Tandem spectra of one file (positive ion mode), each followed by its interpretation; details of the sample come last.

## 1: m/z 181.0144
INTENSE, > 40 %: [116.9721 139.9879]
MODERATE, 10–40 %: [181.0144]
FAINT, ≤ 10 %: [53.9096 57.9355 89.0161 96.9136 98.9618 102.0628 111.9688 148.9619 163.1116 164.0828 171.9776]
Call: Reads as inorganic or metal-containing ion. (p = 0.80). Observed at 13.9 min.

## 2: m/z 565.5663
INTENSE, > 40 %: [282.2790 [C18H36NO+] 310.3101]
MODERATE, 10–40 %: [281.2947 299.3056 [C18H39N2O+] 309.3263 [C20H41N2+] 327.3372 [C20H43N2O+] 565.5662 [C36H73N2O2+ precursor]]
FAINT, ≤ 10 %: [140.9344 243.1515 301.7043 310.6878 477.7368 544.7217 546.1789]
Call: The ion is C36H73N2O2+. (p = 1.00). Observed at 13.9 min.

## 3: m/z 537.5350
INTENSE, > 40 %: [282.2790 [C18H36NO+]]
MODERATE, 10–40 %: [281.2950 [C18H37N2+] 299.3055 [C18H39N2O+] 537.5359 [C34H69N2O2+ precursor]]
FAINT, ≤ 10 %: [64.9186 75.9720 76.0254 90.0696 221.0081 221.0294 221.0456 221.0565 254.2474 490.0078]
Call: [M+H]+ of C34H68N2O2; probably N-[2-(hexadecanoylamino)ethyl]hexadecanamide, CCCCCCCCCCCCCCCC(=O)NCCNC(=O)CCCCCCCCCCCCCCC or a near isomer. (p = 0.71). Observed at 13.9 min.
Ranked candidates for C34H68N2O2 [M+H]+: 0.71 N-[2-(hexadecanoylamino)ethyl]hexadecanamide, CCCCCCCCCCCCCCCC(=O)NCCNC(=O)CCCCCCCCCCCCCCC; 0.04 2-hexyl-N-[2-(2-hexyldecanoylamino)ethyl]decanamide, CCCCCCCCC(CCCCCC)C(=O)NCCNC(=O)C(CCCCCC)CCCCCCCC; 0.25 none of these

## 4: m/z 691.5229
INTENSE, > 40 %: [449.2990 [C23H42N2NaO5+] 691.5233 [C38H72N2NaO7+ precursor]]
FAINT, ≤ 10 %: [53.0726 59.0248 72.9388 104.0879 123.9671 136.8661 157.9047 480.7993 518.6144 523.6194 569.1337]
Call: C38H72N2NaO7+; most likely C38H72N2O7 as [M+Na]+. No structure assigned. Class: Carboxylic acids and derivatives. Another ion of the same compound would help confirm this. (p = 0.85). Observed at 14.0 min.

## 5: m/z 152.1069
INTENSE, > 40 %: [107.0495 [C7H7O+] 111.0206]
MODERATE, 10–40 %: [88.0048 152.1071 [C9H14NO+ precursor]]
FAINT, ≤ 10 %: [78.9997 97.0100 110.0716 115.9645 120.0257 124.0871 133.9747 138.9801]
Call: Ion formula probably C9H14NO+. (p = 0.89). Observed at 14.0 min.

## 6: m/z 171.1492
INTENSE, > 40 %: [89.0715 [C3H9N2O+] 171.1491 [C9H19N2O+ precursor]]
MODERATE, 10–40 %: [72.0451 [C3H6NO+]]
FAINT, ≤ 10 %: [55.0549 83.0861 [C6H11+] 100.1125 [C6H14N+] 130.1591]
Call: C9H19N2O+; most likely C9H18N2O as [M+H]+. No structure assigned. (p = 0.89). Observed at 14.0 min.
Ranked candidates for C9H18N2O [M+H]+: 0.28 3-Cyclohexyl-1,1-dimethylurea, CN(C)C(=O)NC1CCCCC1; 0.72 none of these

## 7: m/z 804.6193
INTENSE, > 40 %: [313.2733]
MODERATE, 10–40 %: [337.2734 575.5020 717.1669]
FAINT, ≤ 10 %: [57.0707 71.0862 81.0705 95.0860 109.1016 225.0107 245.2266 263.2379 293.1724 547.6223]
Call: Small ions: 109.1016 C8H13+, 95.0860 C7H11+, 81.0705 C6H9+. Observed at 14.0 min.

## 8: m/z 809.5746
INTENSE, > 40 %: [497.3083 [C25H46NaO8+] 809.5749 [C44H82NaO11+ precursor]]
MODERATE, 10–40 %: [553.3345 [C28H50NaO9+]]
FAINT, ≤ 10 %: [85.0291 [C4H5O2+] 91.0393 [C3H7O3+] 95.0861 [C7H11+] 127.0394 [C6H7O3+] 156.9380 171.9333 243.0842 [C9H16NaO6+] 313.2728 375.1158 446.3687 527.6176]
Call: Ion formula probably C44H82NaO11+. (p = 0.53). Observed at 14.0 min.

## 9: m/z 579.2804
INTENSE, > 40 %: [353.2660 [C19H38NaO4+]]
MODERATE, 10–40 %: [341.0511 [C9H18NaO10S+] 579.2803 [C25H48NaO11S+ precursor]]
FAINT, ≤ 10 %: [115.0367 [C3H8NaO3+] 149.0206 230.9929 234.1168 249.0039 395.2723 439.4230 505.0472 546.4745 546.5237]
Call: Likely the lipid SQMG 16:0 (C25H48O11S, [M+Na]+). (p = 0.87). Observed at 14.0 min.

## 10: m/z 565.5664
INTENSE, > 40 %: [282.2791 [C18H36NO+] 310.3103 [C20H40NO+]]
MODERATE, 10–40 %: [281.2950 [C18H37N2+] 299.3062 [C18H39N2O+] 309.3260 327.3365 565.5656 [C36H73N2O2+ precursor]]
FAINT, ≤ 10 %: [67.9745 110.9899 162.8726 176.8826 302.9933 546.3143]
Call: [M+H]+ of C36H72N2O2; probably N-[2-(hexadecanoylamino)ethyl]octadecanamide, CCCCCCCCCCCCCCCCCC(=O)NCCNC(=O)CCCCCCCCCCCCCCC or a near isomer. (p = 0.73). Observed at 14.1 min.
Ranked candidates for C36H72N2O2 [M+H]+: 0.73 N-[2-(hexadecanoylamino)ethyl]octadecanamide, CCCCCCCCCCCCCCCCCC(=O)NCCNC(=O)CCCCCCCCCCCCCCC; 0.27 none of these

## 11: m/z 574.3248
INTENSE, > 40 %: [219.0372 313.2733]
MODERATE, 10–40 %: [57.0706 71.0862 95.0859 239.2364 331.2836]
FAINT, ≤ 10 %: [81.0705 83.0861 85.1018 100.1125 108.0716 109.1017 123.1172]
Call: The ion is C25H52NO11S+. Observed at 14.1 min.

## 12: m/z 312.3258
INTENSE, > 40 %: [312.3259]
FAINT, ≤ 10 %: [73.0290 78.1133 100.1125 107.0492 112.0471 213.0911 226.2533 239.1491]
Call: Ion formula probably C20H42NO+. A better scan would help confirm this. Observed at 14.1 min.

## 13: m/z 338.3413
INTENSE, > 40 %: [338.3414 [C22H44NO+ precursor]]
MODERATE, 10–40 %: [57.0706 [C4H9+] 69.0705 [C5H9+] 71.0862 [C5H11+] 81.0704 [C6H9+] 83.0861 [C6H11+] 95.0860 [C7H11+] 97.1016 [C7H13+] 111.1171 [C8H15+] 135.1168 [C10H15+] 303.3044 [C22H39+] 321.3151 [C22H41O+]]
FAINT, ≤ 10 %: [109.1015 [C8H13+] 149.1323 [C11H17+]]
Call: C22H44NO+; most likely C22H43NO as [M+H]+. No structure assigned. (p = 0.96). Observed at 14.2 min.

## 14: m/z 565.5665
INTENSE, > 40 %: [282.2790 [C18H36NO+] 310.3101 [C20H40NO+] 565.5655 [C36H73N2O2+ precursor]]
MODERATE, 10–40 %: [221.0234 221.0360 281.2950 [C18H37N2+] 299.3049 309.3261 327.3372 [C20H43N2O+]]
FAINT, ≤ 10 %: [73.9377 88.9030 195.1346 221.0147 247.2242]
Call: [M+H]+ of C36H72N2O2; probably N-[2-(hexadecanoylamino)ethyl]octadecanamide, CCCCCCCCCCCCCCCCCC(=O)NCCNC(=O)CCCCCCCCCCCCCCC or a near isomer. Class: Fatty Acyls. (p = 0.73). Observed at 14.2 min.
Ranked candidates for C36H72N2O2 [M+H]+: 0.73 N-[2-(hexadecanoylamino)ethyl]octadecanamide, CCCCCCCCCCCCCCCCCC(=O)NCCNC(=O)CCCCCCCCCCCCCCC; 0.27 none of these

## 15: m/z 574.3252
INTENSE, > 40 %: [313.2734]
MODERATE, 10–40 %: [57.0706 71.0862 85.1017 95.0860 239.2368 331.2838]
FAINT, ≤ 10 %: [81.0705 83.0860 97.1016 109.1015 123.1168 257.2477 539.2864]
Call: The ion is C25H52NO11S+. Observed at 14.2 min.

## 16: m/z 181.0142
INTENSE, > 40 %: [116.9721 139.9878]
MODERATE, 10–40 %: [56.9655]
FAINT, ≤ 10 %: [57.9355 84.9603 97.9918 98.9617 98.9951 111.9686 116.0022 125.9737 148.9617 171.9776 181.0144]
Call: Reads as inorganic or metal-containing ion. (p = 0.80). Observed at 14.2 min.

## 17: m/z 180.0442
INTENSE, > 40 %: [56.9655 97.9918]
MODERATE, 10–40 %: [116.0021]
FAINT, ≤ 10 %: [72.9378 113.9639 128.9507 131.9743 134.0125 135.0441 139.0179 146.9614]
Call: Probably not a sample metabolite as such: calcium adduct ion, CaC6H10N3O+. (p = 0.94). Observed at 14.2 min.

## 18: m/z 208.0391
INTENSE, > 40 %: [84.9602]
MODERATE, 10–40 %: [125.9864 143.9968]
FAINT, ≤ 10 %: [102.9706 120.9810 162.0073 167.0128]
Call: Probably not a sample metabolite as such: calcium adduct ion, CaC7H10N3O2+. (p = 0.80). Observed at 14.2 min.

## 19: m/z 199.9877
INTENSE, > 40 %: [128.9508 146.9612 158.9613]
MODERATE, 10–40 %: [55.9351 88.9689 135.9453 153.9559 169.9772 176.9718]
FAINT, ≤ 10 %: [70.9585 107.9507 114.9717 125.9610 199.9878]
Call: Reads as inorganic or metal-containing ion. (p = 0.80). Observed at 14.2 min.

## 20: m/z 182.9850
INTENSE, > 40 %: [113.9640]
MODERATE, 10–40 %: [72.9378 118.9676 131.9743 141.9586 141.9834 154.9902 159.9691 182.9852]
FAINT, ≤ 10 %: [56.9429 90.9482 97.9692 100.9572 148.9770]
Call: Reads as inorganic or metal-containing ion. (p = 0.80). Observed at 14.2 min.

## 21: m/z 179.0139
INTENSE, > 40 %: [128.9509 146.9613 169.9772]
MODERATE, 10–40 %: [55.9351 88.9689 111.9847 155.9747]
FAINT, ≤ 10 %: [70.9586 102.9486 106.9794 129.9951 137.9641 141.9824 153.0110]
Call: Reads as inorganic or metal-containing ion. (p = 0.80). Observed at 14.3 min.

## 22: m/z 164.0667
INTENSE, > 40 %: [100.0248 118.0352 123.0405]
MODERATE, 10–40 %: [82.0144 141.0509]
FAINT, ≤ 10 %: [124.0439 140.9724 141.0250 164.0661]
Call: Probably not a sample metabolite as such: magnesium adduct ion, MgC6H10N3O+. (p = 0.56). Observed at 14.3 min.

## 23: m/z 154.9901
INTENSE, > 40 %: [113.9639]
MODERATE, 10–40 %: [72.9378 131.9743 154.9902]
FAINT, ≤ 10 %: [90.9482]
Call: Reads as inorganic or metal-containing ion. (p = 0.80). Observed at 14.3 min.

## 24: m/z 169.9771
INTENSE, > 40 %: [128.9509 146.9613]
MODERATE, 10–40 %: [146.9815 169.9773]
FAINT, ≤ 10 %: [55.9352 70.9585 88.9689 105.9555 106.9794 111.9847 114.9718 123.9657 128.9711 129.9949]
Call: Reads as inorganic or metal-containing ion. (p = 0.80). Observed at 14.3 min.

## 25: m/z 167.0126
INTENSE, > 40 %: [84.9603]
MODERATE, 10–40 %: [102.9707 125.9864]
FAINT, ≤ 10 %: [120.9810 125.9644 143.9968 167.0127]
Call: Probably not a sample metabolite as such: calcium adduct ion, CaC5H7N2O2+. (p = 0.89). Observed at 14.3 min.

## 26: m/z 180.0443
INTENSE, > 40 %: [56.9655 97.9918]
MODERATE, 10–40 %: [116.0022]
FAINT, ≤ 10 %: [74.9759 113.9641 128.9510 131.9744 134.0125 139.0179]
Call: Probably not a sample metabolite as such: calcium adduct ion, CaC6H10N3O+. (p = 0.94). Observed at 14.3 min.

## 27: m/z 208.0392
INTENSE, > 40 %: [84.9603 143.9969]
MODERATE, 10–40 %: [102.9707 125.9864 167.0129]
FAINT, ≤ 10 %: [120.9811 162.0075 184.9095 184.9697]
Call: Probably not a sample metabolite as such: calcium adduct ion, CaC7H10N3O2+. (p = 0.80). Observed at 14.3 min.

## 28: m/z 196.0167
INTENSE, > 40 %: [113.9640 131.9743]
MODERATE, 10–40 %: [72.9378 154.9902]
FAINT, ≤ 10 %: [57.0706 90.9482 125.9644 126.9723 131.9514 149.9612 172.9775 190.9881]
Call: Reads as inorganic or metal-containing ion. (p = 0.80). Observed at 14.3 min.

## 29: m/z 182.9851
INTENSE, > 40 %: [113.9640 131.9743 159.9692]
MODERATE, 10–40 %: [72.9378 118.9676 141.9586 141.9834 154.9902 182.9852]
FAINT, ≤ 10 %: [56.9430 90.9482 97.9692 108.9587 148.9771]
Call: Reads as inorganic or metal-containing ion. (p = 0.80). Observed at 14.3 min.

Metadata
Source given for the study: environmental samples
Preparation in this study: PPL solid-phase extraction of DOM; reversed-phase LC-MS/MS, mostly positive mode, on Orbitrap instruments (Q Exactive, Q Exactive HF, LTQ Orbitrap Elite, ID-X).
Method: laboratory 8
Material: algae extract 15% in marine DOM
Extract: PPL solid-phase extraction
Title: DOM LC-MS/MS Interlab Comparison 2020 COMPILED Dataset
